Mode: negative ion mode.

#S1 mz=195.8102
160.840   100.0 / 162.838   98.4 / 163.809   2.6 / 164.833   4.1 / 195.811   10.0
Reads as inorganic or metal-containing ion. (p = 0.80). Eluted at 8.6 min. Collision energy 13.2.

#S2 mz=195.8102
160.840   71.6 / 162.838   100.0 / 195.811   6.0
Reads as inorganic or metal-containing ion. (p = 0.80). Eluted at 9.0 min. Collision energy 13.2.

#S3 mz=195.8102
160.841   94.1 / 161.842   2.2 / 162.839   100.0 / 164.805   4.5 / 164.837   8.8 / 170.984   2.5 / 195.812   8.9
Reads as inorganic or metal-containing ion. (p = 0.80). Eluted at 9.2 min. Collision energy 13.2.

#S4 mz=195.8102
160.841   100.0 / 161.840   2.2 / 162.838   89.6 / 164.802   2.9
Reads as inorganic or metal-containing ion. (p = 0.80). Eluted at 9.5 min. Collision energy 13.2.

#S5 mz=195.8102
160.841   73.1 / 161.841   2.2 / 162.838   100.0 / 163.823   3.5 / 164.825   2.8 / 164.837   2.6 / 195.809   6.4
Reads as inorganic or metal-containing ion. (p = 0.80). Eluted at 9.7 min. Collision energy 13.2.

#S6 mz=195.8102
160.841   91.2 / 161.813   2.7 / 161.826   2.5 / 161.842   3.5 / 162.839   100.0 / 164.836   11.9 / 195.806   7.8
Reads as inorganic or metal-containing ion. (p = 0.80). Eluted at 9.9 min. Collision energy 13.2.

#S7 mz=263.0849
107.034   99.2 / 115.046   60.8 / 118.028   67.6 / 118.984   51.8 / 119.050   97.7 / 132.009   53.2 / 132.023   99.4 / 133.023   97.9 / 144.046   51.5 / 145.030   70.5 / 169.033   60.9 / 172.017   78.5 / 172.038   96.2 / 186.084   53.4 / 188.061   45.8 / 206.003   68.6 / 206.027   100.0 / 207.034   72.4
Small ions: 107.034 C3H7O4-. Eluted at 10.1 min. Collision energy 19.

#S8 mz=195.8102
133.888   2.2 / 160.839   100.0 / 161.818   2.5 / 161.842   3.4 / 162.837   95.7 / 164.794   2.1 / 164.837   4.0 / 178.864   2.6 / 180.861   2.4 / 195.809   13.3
Reads as inorganic or metal-containing ion. (p = 0.80). Eluted at 10.1 min. Collision energy 13.2.

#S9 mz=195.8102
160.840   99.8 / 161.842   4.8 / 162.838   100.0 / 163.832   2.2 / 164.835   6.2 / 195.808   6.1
Reads as inorganic or metal-containing ion. (p = 0.80). Eluted at 10.3 min. Collision energy 13.2.

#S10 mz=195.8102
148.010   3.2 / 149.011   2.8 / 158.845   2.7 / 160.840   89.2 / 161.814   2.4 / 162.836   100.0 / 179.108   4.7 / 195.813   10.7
Reads as inorganic or metal-containing ion. (p = 0.80). Eluted at 10.5 min. Collision energy 13.2.

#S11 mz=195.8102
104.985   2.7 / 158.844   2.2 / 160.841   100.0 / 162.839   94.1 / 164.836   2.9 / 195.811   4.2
Reads as inorganic or metal-containing ion. (p = 0.80). Eluted at 10.7 min. Collision energy 13.2.

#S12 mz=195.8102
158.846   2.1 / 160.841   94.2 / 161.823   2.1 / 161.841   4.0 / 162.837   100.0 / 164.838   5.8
Reads as inorganic or metal-containing ion. (p = 0.80). Eluted at 11.1 min. Collision energy 13.2.

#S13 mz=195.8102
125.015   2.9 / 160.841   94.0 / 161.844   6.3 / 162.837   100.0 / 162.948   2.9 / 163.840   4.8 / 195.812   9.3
Reads as inorganic or metal-containing ion. (p = 0.80). Eluted at 11.3 min. Collision energy 13.2.

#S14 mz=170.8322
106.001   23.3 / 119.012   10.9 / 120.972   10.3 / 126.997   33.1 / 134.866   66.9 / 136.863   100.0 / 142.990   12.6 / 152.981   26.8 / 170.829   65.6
Reads as inorganic or metal-containing ion. (p = 0.80). Eluted at 11.3 min. Collision energy 11.2.

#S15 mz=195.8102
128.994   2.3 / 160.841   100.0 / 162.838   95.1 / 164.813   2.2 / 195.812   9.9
Reads as inorganic or metal-containing ion. (p = 0.80). Eluted at 11.6 min. Collision energy 13.2.

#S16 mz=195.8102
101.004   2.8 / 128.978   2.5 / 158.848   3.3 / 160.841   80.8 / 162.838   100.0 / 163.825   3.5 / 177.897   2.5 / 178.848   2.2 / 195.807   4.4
Reads as inorganic or metal-containing ion. (p = 0.80). Eluted at 11.9 min. Collision energy 13.2.

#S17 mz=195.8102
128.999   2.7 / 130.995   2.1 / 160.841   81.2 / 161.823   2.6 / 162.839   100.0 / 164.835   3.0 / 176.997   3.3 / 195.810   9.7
Reads as inorganic or metal-containing ion. (p = 0.80). Eluted at 12.1 min. Collision energy 13.2.

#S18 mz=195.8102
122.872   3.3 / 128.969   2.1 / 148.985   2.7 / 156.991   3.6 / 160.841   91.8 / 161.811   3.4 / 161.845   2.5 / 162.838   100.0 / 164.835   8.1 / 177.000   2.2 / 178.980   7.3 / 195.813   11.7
Reads as inorganic or metal-containing ion. (p = 0.80). Eluted at 12.4 min. Collision energy 13.2.

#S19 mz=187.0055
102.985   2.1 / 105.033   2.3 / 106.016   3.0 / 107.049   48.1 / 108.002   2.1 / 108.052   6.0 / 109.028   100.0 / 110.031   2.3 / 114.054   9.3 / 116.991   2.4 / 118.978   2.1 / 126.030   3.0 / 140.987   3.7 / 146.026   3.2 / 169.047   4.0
[M-H]- of C7H8O4S; best candidate, uncertain: p-Cresol sulfate, Cc1ccc(OS(=O)(=O)O)cc1. The call may need more than this one scan. (p = 0.57). Eluted at 12.6 min. Collision energy 12.5.
Annotated peaks: 107.049 C7H7O- loss of SO3; 109.028 C6H5O2- loss of CH2O2S
Chance of each structure for C7H8O4S [M-H]-: p-Cresol sulfate, Cc1ccc(OS(=O)(=O)O)cc1, p=57%; not listed, p=43%

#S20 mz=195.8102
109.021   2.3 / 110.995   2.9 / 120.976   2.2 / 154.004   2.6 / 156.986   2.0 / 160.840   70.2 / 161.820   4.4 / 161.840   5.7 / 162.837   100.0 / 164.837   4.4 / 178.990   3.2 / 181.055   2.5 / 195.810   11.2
Reads as inorganic or metal-containing ion. (p = 0.80). Eluted at 12.6 min. Collision energy 13.2.

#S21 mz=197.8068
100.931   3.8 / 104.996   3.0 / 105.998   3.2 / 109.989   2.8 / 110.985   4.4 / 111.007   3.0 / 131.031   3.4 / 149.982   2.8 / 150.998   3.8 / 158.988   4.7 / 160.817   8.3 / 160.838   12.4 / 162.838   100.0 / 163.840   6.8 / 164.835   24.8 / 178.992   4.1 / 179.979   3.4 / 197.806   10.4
Reads as inorganic or metal-containing ion. (p = 0.80). Eluted at 12.8 min. Collision energy 13.

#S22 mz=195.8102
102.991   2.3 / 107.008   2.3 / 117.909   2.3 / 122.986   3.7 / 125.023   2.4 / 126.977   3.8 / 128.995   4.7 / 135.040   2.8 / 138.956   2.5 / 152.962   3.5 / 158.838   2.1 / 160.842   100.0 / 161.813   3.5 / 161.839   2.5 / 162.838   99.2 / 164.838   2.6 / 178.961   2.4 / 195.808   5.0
Reads as inorganic or metal-containing ion. (p = 0.80). Eluted at 12.8 min. Collision energy 13.2.

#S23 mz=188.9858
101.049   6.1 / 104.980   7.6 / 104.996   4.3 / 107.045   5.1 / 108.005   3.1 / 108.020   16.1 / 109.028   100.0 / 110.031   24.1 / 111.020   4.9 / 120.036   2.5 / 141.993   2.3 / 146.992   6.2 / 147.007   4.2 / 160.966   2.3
Ion formula probably C6H5O5S-. The call may need more than this one scan. (p = 0.67). Eluted at 13.1 min. Collision energy 13.
Annotated peaks: 109.028 C6H5O2- loss of SO3
Chance of each structure for C6H6O5S [M-H]-: Quinol sulfate, O=S(=O)(O)Oc1ccc(O)cc1, p=6%; O=S1(=O)OC2C(O)C3=CC1C2O3, p=5%; not listed, p=89%

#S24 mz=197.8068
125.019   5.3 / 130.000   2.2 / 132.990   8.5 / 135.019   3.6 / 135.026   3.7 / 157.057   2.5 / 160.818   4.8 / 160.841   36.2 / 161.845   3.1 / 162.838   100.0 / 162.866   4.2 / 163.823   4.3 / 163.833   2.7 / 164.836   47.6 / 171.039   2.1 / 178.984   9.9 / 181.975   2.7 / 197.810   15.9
Reads as inorganic or metal-containing ion. (p = 0.80). Eluted at 13.2 min. Collision energy 13.

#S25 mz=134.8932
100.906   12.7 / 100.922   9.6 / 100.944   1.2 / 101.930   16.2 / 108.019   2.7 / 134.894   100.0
Neutral losses: H2S to 100.906. Eluted at 13.4 min. Collision energy 8.

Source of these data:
Organism: Homo sapiens
Acquired on: Agilent 6550 QTOF
Clinical group: unexplained infertility
Material: follicular fluid
Method: HILIC negative mode
Run details: sample source: Follicular fluid; fertility status: UI
Data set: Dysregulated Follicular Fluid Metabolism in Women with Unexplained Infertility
